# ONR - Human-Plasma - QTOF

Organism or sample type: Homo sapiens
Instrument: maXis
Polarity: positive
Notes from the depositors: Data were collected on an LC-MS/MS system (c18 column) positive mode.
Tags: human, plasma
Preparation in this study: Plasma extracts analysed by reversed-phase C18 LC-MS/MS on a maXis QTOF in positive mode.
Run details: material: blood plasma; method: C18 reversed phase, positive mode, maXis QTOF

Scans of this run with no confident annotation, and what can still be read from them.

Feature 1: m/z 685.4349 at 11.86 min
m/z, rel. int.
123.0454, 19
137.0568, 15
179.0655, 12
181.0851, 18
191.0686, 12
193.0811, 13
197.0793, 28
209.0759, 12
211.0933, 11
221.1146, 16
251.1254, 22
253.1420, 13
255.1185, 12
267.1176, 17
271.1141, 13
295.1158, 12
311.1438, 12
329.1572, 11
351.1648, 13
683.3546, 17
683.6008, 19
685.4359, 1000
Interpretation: The ion is C42H63NaO4P+. Another ion of the same compound would help confirm this.

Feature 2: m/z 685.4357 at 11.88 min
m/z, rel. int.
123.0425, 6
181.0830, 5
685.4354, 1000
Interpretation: The ion is C42H63NaO4P+. Another ion of the same compound would help confirm this.

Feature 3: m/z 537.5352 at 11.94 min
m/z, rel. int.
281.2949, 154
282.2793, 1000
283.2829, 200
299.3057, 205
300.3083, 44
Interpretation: Tentatively N-[2-(hexadecanoylamino)ethyl]hexadecanamide, CCCCCCCCCCCCCCCC(=O)NCCNC(=O)CCCCCCCCCCCCCCC or a related isomer (C34H68N2O2, [M+H]+).
Peak formulas, by exact mass: 281.2949 = C18H37N2+; 282.2793 = C18H36NO+; 299.3057 = C18H39N2O+
Chance of each structure for C34H68N2O2 [M+H]+: N-[2-(hexadecanoylamino)ethyl]hexadecanamide, CCCCCCCCCCCCCCCC(=O)NCCNC(=O)CCCCCCCCCCCCCCC: 68%; something else: 32%

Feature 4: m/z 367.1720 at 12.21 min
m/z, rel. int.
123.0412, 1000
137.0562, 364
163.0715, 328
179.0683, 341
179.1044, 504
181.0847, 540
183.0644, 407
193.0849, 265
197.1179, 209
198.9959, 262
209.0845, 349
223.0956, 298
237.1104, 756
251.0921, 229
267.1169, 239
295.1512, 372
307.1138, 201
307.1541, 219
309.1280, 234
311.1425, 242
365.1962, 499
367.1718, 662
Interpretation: Ion formula probably C17H28NaO7+. This spectrum alone may not be enough to confirm it.

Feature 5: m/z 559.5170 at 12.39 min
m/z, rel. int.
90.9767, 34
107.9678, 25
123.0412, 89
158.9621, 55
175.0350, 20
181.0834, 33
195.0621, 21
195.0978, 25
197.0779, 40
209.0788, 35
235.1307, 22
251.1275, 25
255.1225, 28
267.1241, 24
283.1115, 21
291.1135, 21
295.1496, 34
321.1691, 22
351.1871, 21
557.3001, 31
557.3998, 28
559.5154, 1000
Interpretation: Likely inorganic or metal-containing ion. This scan alone may not settle the call.

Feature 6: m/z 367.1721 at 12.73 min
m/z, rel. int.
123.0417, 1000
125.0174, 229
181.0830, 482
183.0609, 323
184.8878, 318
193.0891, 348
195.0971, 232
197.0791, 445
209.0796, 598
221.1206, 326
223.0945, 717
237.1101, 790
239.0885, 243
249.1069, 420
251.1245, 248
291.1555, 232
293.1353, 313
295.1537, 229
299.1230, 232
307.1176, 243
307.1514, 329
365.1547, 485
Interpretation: Ion C17H28NaO7+, likely [M+Na]+ of C17H28O7; structure open. This scan alone may not settle the call.
Peak formulas, by exact mass: 123.0417 = C5H8NaO2+; 181.0830 = C8H14NaO3+ loss of C9H14O4; 197.0791 = C8H14NaO4+ loss of C9H14O3; 223.0945 = C10H16NaO4+ loss of C7H12O3; 237.1101 = C11H18NaO4+ loss of C6H10O3; 239.0885 = C10H16NaO5+ loss of C7H12O2; 293.1353 = C14H22NaO5+ loss of C3H6O2; 295.1537 = C16H23O5+ loss of CH5NaO2; 307.1514 = C15H24NaO5+ loss of C2H4O2

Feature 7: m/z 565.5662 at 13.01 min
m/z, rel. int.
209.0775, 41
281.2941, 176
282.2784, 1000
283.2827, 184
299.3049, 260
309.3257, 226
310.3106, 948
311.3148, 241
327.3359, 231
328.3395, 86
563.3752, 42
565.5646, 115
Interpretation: [M+H]+ of C36H72N2O2; probably N-[2-(hexadecanoylamino)ethyl]octadecanamide, CCCCCCCCCCCCCCCCCC(=O)NCCNC(=O)CCCCCCCCCCCCCCC or a near isomer. Likely class: Fatty Acyls.
Peak formulas, by exact mass: 282.2784 = C18H36NO+; 299.3049 = C18H39N2O+; 309.3257 = C20H41N2+; 310.3106 = C20H40NO+; 565.5646 = precursor
Chance of each structure for C36H72N2O2 [M+H]+: N-[2-(hexadecanoylamino)ethyl]octadecanamide, CCCCCCCCCCCCCCCCCC(=O)NCCNC(=O)CCCCCCCCCCCCCCC: 72%; something else: 28%

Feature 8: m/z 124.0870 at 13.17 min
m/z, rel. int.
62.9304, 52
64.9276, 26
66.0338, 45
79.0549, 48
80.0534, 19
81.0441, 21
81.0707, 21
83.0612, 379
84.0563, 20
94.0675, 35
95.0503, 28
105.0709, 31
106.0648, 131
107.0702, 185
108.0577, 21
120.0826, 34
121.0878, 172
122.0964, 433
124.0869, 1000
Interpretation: Ion formula probably C6H10N3+.

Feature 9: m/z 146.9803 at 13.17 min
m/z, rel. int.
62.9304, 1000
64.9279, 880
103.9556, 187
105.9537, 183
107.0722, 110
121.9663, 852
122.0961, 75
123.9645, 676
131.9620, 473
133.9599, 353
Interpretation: Likely inorganic or metal-containing ion.

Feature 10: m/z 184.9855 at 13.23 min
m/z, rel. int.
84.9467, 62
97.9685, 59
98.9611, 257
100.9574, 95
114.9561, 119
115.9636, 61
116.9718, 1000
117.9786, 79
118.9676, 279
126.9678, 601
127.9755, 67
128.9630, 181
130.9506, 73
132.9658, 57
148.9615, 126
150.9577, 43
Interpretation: Likely inorganic or metal-containing ion.

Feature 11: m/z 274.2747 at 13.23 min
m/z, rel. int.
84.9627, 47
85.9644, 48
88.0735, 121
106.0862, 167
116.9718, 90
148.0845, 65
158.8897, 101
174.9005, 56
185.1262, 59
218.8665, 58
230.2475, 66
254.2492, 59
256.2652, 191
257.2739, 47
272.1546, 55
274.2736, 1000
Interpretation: The ion is C16H36NO2+. This scan alone may not settle the call.

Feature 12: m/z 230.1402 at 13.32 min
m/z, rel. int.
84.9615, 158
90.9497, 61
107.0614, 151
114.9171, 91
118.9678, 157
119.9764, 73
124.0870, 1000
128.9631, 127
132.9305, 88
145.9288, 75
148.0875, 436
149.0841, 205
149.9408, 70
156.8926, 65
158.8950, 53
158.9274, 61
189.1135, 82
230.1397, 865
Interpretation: Ion formula probably C12H16N5+. This scan alone may not settle the call.
Peak formulas, by exact mass: 107.0614 = C6H7N2+ loss of C6H9N3; 124.0870 = C6H10N3+ loss of C6H6N2; 148.0875 = C8H10N3+ loss of C4H6N2; 189.1135 = C10H13N4+ loss of C2H3N; 230.1397 = precursor

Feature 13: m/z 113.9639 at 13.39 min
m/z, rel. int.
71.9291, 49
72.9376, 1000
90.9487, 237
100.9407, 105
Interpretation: Probably not a sample metabolite as such: iron adduct ion, FeC2H4NO+.

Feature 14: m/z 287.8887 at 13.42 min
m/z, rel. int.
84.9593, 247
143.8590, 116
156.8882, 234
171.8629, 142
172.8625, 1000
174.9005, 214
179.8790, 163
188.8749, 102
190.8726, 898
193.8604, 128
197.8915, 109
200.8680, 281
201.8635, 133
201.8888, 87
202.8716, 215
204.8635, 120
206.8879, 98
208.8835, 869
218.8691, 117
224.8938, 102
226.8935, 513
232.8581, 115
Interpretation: Likely inorganic or metal-containing ion.

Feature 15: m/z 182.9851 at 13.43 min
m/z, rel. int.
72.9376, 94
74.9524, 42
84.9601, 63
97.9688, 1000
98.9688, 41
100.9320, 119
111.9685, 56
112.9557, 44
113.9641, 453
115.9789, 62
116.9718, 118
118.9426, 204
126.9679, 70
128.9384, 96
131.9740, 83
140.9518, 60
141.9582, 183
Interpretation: Likely inorganic or metal-containing ion.

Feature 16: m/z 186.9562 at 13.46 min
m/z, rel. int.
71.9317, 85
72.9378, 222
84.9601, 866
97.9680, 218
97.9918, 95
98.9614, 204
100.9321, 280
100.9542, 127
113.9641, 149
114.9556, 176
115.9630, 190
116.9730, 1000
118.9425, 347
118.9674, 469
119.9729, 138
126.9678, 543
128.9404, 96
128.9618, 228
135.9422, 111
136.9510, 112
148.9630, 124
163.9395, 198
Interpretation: Likely inorganic or metal-containing ion.

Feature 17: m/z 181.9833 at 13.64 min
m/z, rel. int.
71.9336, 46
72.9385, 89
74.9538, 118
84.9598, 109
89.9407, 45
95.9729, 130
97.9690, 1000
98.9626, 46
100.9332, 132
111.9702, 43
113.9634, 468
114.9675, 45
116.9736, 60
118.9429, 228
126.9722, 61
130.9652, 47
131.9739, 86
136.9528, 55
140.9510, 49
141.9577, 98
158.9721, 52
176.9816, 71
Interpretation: Likely inorganic or metal-containing ion.

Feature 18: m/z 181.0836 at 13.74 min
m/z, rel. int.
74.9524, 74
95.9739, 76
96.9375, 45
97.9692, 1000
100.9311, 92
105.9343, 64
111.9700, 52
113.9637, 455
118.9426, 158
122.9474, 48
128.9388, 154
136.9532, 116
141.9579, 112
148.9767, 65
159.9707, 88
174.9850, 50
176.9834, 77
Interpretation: Likely inorganic or metal-containing ion.
